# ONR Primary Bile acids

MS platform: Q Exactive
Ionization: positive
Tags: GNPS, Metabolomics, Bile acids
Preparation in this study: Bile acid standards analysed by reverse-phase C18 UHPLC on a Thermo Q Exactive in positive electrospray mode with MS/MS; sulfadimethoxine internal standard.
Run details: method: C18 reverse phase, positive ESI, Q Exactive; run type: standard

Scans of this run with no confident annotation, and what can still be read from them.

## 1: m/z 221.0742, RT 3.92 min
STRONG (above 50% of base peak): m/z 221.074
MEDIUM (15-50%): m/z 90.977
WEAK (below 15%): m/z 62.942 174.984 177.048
Ion formula probably C11H13N2OS+.

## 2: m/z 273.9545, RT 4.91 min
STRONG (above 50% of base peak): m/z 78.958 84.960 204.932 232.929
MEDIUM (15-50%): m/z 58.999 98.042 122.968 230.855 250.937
Likely inorganic or metal-containing ion.

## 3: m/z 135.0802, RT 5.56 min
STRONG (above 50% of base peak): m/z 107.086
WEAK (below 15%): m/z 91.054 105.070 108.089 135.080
Likely formula C9H10O ([M+H]+, ion C9H11O+). Likely class: Benzene and substituted derivatives.
Fragment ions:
91.054 C7H7+ (loss of C2H4O)
105.070 C8H9+ (loss of CH2O)
107.086 C8H11+ (loss of CO)
135.080 C9H11O+ precursor
Possible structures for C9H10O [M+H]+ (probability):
3,4-Dimethylbenzaldehyde, Cc1ccc(C=O)cc1C (15%)
2,4-Dimethylbenzaldehyde, Cc1ccc(C=O)c(C)c1 (7%)
3,5-Dimethylbenzaldehyde, Cc1cc(C)cc(C=O)c1 (4%)
none of these (74%)

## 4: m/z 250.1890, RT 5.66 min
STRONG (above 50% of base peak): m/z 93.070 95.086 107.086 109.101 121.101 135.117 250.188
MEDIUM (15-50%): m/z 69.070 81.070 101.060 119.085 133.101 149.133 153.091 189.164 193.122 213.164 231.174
No confident match or formula.

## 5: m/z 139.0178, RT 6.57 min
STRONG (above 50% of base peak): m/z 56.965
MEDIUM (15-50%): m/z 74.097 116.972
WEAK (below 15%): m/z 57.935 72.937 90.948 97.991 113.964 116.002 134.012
Likely inorganic or metal-containing ion.

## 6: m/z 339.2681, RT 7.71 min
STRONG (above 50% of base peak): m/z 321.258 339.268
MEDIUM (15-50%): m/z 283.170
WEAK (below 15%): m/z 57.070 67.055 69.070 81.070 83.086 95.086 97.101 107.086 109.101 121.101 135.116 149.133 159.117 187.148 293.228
Ion formula probably C24H35O+.
Fragment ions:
57.070 C4H9+
67.055 C5H7+
69.070 C5H9+
81.070 C6H9+
83.086 C6H11+
95.086 C7H11+
97.101 C7H13+
107.086 C8H11+
109.101 C8H13+
121.101 C9H13+
135.116 C10H15+
149.133 C11H17+
159.117 C12H15+
187.148 C14H19+
293.228 C22H29+ (loss of C2H6O)
321.258 C24H33+ (loss of H2O)
339.268 C24H35O+ precursor

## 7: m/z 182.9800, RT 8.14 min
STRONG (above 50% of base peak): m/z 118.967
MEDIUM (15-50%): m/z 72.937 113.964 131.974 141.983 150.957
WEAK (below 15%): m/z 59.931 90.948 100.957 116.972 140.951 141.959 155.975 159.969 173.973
Likely inorganic or metal-containing ion.

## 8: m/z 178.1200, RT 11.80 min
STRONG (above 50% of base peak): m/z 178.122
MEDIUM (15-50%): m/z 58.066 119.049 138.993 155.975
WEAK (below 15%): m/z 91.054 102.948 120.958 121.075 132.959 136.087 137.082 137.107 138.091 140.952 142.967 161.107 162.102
No confident match or formula.

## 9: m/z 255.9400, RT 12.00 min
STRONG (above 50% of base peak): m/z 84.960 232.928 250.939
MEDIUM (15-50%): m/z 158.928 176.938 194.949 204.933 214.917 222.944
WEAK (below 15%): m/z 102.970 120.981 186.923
Likely inorganic or metal-containing ion.
